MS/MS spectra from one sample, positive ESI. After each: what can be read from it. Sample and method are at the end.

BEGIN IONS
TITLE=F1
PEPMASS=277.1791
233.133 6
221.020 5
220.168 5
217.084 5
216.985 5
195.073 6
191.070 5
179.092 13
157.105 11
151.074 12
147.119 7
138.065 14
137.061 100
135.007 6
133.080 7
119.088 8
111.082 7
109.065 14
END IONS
Ion C17H25O3+, likely [M+H]+ of C17H24O3; structure open. RT = 339 s

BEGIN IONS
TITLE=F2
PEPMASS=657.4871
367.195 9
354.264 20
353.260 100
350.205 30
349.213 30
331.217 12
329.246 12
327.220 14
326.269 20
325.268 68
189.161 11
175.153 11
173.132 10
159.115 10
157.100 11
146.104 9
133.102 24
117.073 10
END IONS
Tentative composition C44H65O4+. This ion alone may not settle the call. Much of the strong signal is not assigned to this ion. RT = 430 s

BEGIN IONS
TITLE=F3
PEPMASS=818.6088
815.558 7
681.507 11
681.461 6
383.324 5
378.896 7
349.221 8
344.865 9
336.910 10
310.938 6
226.954 14
216.919 15
200.955 7
190.917 6
185.086 6
184.073 100 C5H15NO4P+
158.967 18 CH4O7P+
135.006 6
120.966 6
END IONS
A weak lead: PC O-40:7, C48H84NO7P, [M+H]+. (p = 0.56). RT = 543 s

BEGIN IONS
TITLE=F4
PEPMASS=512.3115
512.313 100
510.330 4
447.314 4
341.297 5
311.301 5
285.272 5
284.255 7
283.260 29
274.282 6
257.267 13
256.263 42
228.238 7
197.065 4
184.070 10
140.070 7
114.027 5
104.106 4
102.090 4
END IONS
Fragments with one fitting formula: 104.106 C5H14NO+. RT = 461 s

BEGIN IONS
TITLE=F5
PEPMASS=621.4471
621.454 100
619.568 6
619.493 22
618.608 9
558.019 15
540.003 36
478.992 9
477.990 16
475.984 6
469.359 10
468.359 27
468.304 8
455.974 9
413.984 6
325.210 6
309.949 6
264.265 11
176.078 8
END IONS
Tentative composition C38H62NaO5+. This ion alone may not settle the call. RT = 537 s

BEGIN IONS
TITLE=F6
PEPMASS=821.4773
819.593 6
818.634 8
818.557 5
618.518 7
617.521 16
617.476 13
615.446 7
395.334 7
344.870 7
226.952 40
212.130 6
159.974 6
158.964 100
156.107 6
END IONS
Tentative composition C36H78NaO14P2+. The selected precursor is its M+2 isotope peak. RT = 617 s

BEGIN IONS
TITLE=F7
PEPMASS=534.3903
534.389 21 C28H57NO6P+ (precursor)
532.377 8
473.196 3
364.290 4
353.290 4
228.973 3
185.074 4
184.074 100
184.015 3
181.002 4
166.065 5 C12H8N+
160.060 3
149.054 3
138.982 3
124.997 13
104.108 75 C5H14NO+
104.087 11
102.012 3
END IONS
Ion C28H57NO6P+, likely [M+H]+ of C28H56NO6P; structure open. (p = 0.92). RT = 381 s

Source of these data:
Source given for the study: animalia
Mass spectrometer: maXis
Preparation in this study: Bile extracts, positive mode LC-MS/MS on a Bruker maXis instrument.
Method: positive mode LC-MS/MS, maXis
Material: bile
Dataset: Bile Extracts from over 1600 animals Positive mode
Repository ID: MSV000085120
